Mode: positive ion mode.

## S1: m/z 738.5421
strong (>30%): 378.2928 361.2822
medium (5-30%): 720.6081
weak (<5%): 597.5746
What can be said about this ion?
Tentative composition C42H77NO7P+. This scan alone may not settle the call. (p = 0.70). RT 2738 s.

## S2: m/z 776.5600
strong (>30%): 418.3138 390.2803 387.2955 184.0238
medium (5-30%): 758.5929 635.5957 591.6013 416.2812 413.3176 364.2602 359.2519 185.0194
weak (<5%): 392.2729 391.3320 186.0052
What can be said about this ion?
Tentative composition C45H79NO7P+. This scan alone may not settle the call. RT 2710 s.

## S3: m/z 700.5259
strong (>30%): 364.2641 [C25H34NO+]
medium (5-30%): 682.5849 337.2607 [C20H35NO3+•]
weak (<5%): 390.2633 362.2511
Which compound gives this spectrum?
Tentative composition C39H75NO7P+. (p = 0.69). RT 2675 s.

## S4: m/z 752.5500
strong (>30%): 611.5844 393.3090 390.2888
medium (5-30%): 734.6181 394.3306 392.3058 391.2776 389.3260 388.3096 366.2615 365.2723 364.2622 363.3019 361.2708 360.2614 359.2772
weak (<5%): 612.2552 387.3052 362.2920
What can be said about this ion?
Tentative composition C43H77NO7P+. The selected precursor is its M+2 isotope peak. RT 2703 s.

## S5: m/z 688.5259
strong (>30%): 364.2619
medium (5-30%): 670.5985 378.2964 350.2564 339.2926 325.2763 [C23H35N+•]
weak (<5%): 311.2548
Identity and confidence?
C38H75NO7P+; most likely C38H74NO7P as [M+H]+. No structure assigned. Class: Glycerophospholipids. This scan alone may not settle the call. (p = 0.93). RT 2727 s.

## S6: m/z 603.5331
strong (>30%): 265.2156 [C17H29O2+]
medium (5-30%): 529.5546 321.2795 [C21H37O2+] 265.8195 247.2305 135.0500
weak (<5%): 547.5491 341.3197 323.3188 303.2628 177.1322 165.1392 163.1096 151.1026 149.0773
Annotation?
Tentative composition C39H71O4+. (p = 0.66). RT 2681 s.

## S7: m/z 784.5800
strong (>30%): 724.5585 184.0291 [C8H9O3P+•]
medium (5-30%): 725.5706 [C42H80NO6P+•] 600.6282 185.0088
weak (<5%): 723.6832 643.6652 601.5646 186.0559
What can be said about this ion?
Tentative composition C44H83NO8P+. This scan alone may not settle the call. (p = 0.52). RT 2716 s.

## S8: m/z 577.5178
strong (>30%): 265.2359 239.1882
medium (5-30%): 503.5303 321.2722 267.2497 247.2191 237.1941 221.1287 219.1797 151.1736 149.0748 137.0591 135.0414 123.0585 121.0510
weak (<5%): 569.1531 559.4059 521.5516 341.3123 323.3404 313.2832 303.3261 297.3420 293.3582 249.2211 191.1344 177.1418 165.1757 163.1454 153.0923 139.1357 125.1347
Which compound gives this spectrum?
Tentative composition C37H69O4+. This scan alone may not settle the call. Much of the strong signal is not assigned to this ion. RT 2737 s.

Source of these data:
Species: Homo sapiens
MS platform: LTQ Orbitrap Velos
Preparation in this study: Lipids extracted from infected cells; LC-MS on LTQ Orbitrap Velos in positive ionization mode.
Strain: 2B4
Dose: MOI 5
Material: cells
Method: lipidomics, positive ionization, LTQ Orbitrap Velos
Treatment: icSARS-CoV infection
Time: 48 h post-infection
Title: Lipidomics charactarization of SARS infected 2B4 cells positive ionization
Tags: proteomics
Repository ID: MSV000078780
